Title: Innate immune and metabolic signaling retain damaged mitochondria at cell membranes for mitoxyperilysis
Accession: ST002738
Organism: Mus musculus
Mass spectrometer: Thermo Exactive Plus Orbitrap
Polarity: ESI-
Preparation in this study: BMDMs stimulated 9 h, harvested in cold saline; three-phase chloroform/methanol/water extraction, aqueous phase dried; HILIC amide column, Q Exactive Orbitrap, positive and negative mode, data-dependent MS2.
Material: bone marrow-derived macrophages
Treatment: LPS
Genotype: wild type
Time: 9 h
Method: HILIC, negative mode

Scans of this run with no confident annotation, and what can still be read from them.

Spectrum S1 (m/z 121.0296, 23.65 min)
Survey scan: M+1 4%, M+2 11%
major: [121.0296 [C7H5O2- (precursor)]]
minor: [93.0345 [C6H5O- (CO lost)]; 101.0849]
Identity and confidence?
Composition C7H5O2-; not identified further. This scan alone may not settle the call. Confidence 0.96.

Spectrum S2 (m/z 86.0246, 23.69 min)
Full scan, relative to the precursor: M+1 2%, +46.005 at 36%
major: [86.0246 [C3H4NO2- (precursor)]]
moderate: [58.0293 [C2H4NO- (CO lost)]; 57.9929 [CNO2- (C2H4 lost)]]
minor: [67.9140; 68.0139 [C3H2NO- (H2O lost)]; 55.9235]
Annotation?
Ion C3H4NO2-, likely [M-H]- of C3H5NO2; structure open. Confidence 0.77.
Chance of each structure for C3H5NO2 [M-H]-: Dehydroalanine, C=C(N)C(=O)O 0.41 | Pyruvamide, CC(=O)C(N)=O 0.05 | something else 0.54

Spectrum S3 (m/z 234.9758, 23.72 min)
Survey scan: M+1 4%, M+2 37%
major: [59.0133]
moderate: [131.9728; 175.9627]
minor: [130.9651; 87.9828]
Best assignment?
Small ions: 59.0133 C2H3O2-. Candidate ion formulas, none certain: C6H4ClN2O6-, score 0.26.

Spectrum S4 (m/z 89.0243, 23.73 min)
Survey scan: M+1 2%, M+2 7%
major: [89.0243 [C3H5O3- (precursor)]]
moderate: [59.0133 [C2H3O2- (CH2O lost)]]
minor: [60.9925 [CHO3- (C2H4 lost)]]
Best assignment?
Ion C3H5O3-, likely [M-H]- of C3H6O3; structure open. This scan alone may not settle the call. Confidence 0.91.
Chance of each structure for C3H6O3 [M-H]-: 3-hydroxypropionic acid, O=C(O)CCO 0.29 | Methoxyacetic acid, COCC(=O)O 0.14 | prop-1-ene-1,2,3-triol, OC=C(O)CO 0.04 | something else 0.53

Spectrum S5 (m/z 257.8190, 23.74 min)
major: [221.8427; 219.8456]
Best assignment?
Reads as inorganic or metal-containing ion. Confidence 0.80.

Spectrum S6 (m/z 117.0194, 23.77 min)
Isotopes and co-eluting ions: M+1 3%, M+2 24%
major: [73.0292 [C3H5O2- (CO2 lost)]]
moderate: [117.0195 [C4H5O4- (precursor)]; 99.0088 [C4H3O3- (H2O lost)]]
minor: [59.0133; 71.0499]
What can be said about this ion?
Likely Succinic acid, O=C(O)CCC(=O)O (C4H6O4, [M-H]-). Confidence 0.78.
Chance of each structure for C4H6O4 [M-H]-: Succinic acid, O=C(O)CCC(=O)O 0.78 | something else 0.22

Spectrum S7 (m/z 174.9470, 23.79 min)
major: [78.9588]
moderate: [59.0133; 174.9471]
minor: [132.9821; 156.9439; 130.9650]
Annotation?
Reads as inorganic or metal-containing ion. Confidence 0.80.

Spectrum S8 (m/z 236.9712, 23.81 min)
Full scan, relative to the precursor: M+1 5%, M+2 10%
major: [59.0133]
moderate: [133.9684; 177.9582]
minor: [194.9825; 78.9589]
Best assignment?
Small ions: 59.0133 C2H3O2-. Candidate ion formulas, none certain: C6H5O8S-, score 0.49.
